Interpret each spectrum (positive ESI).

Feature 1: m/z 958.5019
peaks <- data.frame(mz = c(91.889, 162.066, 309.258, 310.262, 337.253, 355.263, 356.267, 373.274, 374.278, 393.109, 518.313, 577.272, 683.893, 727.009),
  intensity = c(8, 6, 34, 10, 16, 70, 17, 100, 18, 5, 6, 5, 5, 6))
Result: Ion C48H80NO14S2+, likely [2M+NH4]+ of C24H38O7S; structure open. Another ion of the same compound would help confirm this. RT = 4.1 min.
Peak assignments: 577.272 = C24H49O11S2+; 373.274 = C24H37O3+; 355.263 = C24H35O2+; 337.253 = C24H33O+; 309.258 = C23H33+

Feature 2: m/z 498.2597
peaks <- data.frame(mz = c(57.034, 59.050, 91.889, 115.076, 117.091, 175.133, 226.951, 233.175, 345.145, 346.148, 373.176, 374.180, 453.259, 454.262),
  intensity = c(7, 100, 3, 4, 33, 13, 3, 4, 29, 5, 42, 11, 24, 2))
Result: Low-mass fragments fit 117.091 C6H13O2+, 59.050 C3H7O+, 57.034 C3H5O+. RT = 4.0 min

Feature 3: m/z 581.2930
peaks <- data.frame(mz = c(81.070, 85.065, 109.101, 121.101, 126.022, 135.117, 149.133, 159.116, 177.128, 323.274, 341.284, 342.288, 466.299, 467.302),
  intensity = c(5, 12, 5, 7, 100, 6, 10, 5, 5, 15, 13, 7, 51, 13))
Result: Likely taurolithocholate sulfate, CC(CCC(=O)NCCS(=O)(=O)O)C1CCC2C3CCC4CC(OS(=O)(=O)O)CCC4(C)C3CCC12C (C26H45NO8S2, [M+NH4]+). Likely class: Steroids and steroid derivatives. RT = 4.0 min.
Ranked candidates for C26H45NO8S2 [M+NH4]+: taurolithocholate sulfate, CC(CCC(=O)NCCS(=O)(=O)O)C1CCC2C3CCC4CC(OS(=O)(=O)O)CCC4(C)C3CCC12C, p=0.74; not listed, p=0.26
Peak assignments: 341.284 = C24H37O+; 323.274 = C24H35+; 177.128 = C12H17O+; 159.116 = C12H15+; 149.133 = C11H17+; 135.117 = C10H15+; 126.022 = C2H8NO3S+; 121.101 = C9H13+; 109.101 = C8H13+; 85.065 = C5H9O+; 81.070 = C6H9+

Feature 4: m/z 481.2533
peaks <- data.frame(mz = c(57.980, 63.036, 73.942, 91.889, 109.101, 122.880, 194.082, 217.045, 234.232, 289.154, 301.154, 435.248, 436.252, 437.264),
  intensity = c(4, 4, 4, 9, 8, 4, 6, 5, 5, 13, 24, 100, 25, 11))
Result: Mass differences fit CO2 to 437.264, CH2O2 to 435.248. Low-mass fragments fit 109.101 C8H13+. RT = 4.7 min

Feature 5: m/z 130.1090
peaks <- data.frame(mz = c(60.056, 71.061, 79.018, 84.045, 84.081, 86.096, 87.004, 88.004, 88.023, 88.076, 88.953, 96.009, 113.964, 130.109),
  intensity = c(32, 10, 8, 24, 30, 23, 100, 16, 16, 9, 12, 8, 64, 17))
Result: Best ion formula, uncertain: C4H12N5+. The call may need more than this one scan. Some main peaks are unassigned, so the spectrum may be mixed. RT = 4.5 min

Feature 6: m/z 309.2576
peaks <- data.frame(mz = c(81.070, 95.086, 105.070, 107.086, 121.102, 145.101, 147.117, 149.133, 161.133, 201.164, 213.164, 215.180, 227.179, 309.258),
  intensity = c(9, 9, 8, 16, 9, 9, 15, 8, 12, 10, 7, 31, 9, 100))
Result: Best ion formula, uncertain: C23H33+. RT = 4.1 min.
Peak assignments: 309.258 = C23H33+ precursor; 227.179 = C17H23+ loss of C6H10; 215.180 = C16H23+ loss of C7H10; 213.164 = C16H21+ loss of C7H12; 201.164 = C15H21+; 161.133 = C12H17+; 149.133 = C11H17+; 147.117 = C11H15+; 145.101 = C11H13+; 121.102 = C9H13+; 107.086 = C8H11+; 105.070 = C8H9+; 95.086 = C7H11+; 81.070 = C6H9+

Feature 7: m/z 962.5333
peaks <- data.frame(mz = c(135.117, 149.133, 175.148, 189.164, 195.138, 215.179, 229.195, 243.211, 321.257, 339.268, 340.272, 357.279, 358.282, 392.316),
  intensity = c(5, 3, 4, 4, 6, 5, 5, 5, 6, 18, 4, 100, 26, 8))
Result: Likely CC(CCC(=O)O)C1CCC2C3CCC4CC(OS(=O)(=O)O)CCC4(C)C3CC(O)C12C or a close isomer (C24H40O7S, [2M+NH4]+). Likely class: Steroids and steroid derivatives. Another ion of the same compound would help confirm this. RT = 4.3 min.
Peak assignments: 392.316 = C24H42NO3+; 357.279 = C24H37O2+; 339.268 = C24H35O+; 321.257 = C24H33+; 243.211 = C18H27+; 229.195 = C17H25+; 215.179 = C16H23+; 195.138 = C12H19O2+; 135.117 = C10H15+

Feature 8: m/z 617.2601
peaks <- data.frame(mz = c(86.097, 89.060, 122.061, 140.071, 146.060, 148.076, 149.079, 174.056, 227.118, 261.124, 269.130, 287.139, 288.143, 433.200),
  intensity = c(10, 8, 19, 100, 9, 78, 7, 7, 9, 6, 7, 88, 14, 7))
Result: Best ion formula, uncertain: C33H37N4O8+. Likely class: Tetrapyrroles and derivatives. RT = 3.6 min.
Peak assignments: 287.139 = C16H19N2O3+; 269.130 = C16H17N2O2+; 261.124 = C14H17N2O3+; 227.118 = C14H15N2O+; 174.056 = C10H8NO2+; 148.076 = C9H10NO+; 146.060 = C9H8NO+; 140.071 = C7H10NO2+; 122.061 = C7H8NO+; 86.097 = C5H12N+

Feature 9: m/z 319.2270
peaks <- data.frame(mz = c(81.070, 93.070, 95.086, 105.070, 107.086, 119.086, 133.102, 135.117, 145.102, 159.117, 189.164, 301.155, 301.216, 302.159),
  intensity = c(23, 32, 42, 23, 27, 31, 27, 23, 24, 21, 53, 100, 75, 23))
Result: The ion is C20H31O3+. RT = 3.7 min.
Peak assignments: 301.216 = C20H29O2+ loss of H2O; 189.164 = C14H21+; 159.117 = C12H15+; 145.102 = C11H13+; 135.117 = C10H15+; 133.102 = C10H13+; 119.086 = C9H11+; 107.086 = C8H11+; 105.070 = C8H9+; 95.086 = C7H11+; 93.070 = C7H9+; 81.070 = C6H9+

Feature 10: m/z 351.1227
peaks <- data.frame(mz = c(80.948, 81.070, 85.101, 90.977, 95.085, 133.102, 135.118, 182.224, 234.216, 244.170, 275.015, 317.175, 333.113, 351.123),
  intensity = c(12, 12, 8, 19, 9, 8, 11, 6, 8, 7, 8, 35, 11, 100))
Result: Best ion formula, uncertain: C21H19O5+. Another ion of the same compound would help confirm this. RT = 4.6 min

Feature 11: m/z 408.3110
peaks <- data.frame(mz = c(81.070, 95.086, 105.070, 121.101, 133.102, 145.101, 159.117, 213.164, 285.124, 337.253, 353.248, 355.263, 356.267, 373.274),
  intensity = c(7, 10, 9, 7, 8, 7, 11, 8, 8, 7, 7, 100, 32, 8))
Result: Tentatively 7alpha-hydroxy-3-oxo-5beta-cholan-24-oate, CC(CCC(=O)O)C1CCC2C3C(O)CC4CC(=O)CCC4(C)C3CCC12C or a related isomer (C24H38O4, [M+NH4]+). Likely class: Steroids and steroid derivatives. RT = 3.9 min.
Ranked candidates for C24H38O4 [M+NH4]+: Apocholic acid, CC(CCC(=O)O)C1CCC2=C3CCC4CC(O)CCC4(C)C3CC(O)C21C, p=0.30; 7alpha-hydroxy-3-oxo-5beta-cholan-24-oate, CC(CCC(=O)O)C1CCC2C3C(O)CC4CC(=O)CCC4(C)C3CCC12C, p=0.12; not listed, p=0.58
Peak assignments: 373.274 = C24H37O3+ loss of H2O + NH3; 355.263 = C24H35O2+ loss of 2 H2O + NH3; 337.253 = C24H33O+ loss of H9NO3; 213.164 = C16H21+; 159.117 = C12H15+; 145.101 = C11H13+; 133.102 = C10H13+; 121.101 = C9H13+; 105.070 = C8H9+; 95.086 = C7H11+; 81.070 = C6H9+

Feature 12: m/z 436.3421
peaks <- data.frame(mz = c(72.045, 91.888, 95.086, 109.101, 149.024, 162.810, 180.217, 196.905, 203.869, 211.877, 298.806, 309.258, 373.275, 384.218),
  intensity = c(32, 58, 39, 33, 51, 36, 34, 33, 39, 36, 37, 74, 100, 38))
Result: The ion is C26H46NO4+. RT = 4.7 min

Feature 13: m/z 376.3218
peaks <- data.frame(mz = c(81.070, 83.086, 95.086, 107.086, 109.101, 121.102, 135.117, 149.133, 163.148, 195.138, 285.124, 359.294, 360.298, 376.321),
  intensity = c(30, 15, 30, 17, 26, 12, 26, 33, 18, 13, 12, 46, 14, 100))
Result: Best ion formula, uncertain: C24H42NO2+. Likely class: Steroids and steroid derivatives. RT = 4.2 min.
Peak assignments: 376.321 = C24H42NO2+ precursor; 359.294 = C24H39O2+ loss of NH3; 195.138 = C12H19O2+; 163.148 = C12H19+; 149.133 = C11H17+; 135.117 = C10H15+; 121.102 = C9H13+; 109.101 = C8H13+; 107.086 = C8H11+; 95.086 = C7H11+; 83.086 = C6H11+; 81.070 = C6H9+

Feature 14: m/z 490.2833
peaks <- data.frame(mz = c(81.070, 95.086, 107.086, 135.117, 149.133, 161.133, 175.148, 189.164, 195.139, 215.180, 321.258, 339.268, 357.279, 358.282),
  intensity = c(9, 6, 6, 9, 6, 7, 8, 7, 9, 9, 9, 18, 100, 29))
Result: The ion is C24H44NO7S+. RT = 4.3 min

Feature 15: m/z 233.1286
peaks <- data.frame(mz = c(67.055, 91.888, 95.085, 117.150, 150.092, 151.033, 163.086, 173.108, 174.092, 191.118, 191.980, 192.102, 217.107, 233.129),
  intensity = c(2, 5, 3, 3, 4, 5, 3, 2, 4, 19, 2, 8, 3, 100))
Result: The ion is C13H17N2O2+. This scan alone may not settle the call. RT = 4.4 min.
Peak assignments: 233.129 = C13H17N2O2+ precursor; 192.102 = C11H14NO2+ loss of C2H3N; 191.118 = C11H15N2O+ loss of C2H2O; 174.092 = C11H12NO+ loss of C2H5NO; 173.108 = C11H13N2+ loss of C2H4O2; 163.086 = C9H11N2O+ loss of C4H6O; 150.092 = C9H12NO+ loss of C4H5NO; 95.085 = C7H11+; 67.055 = C5H7+
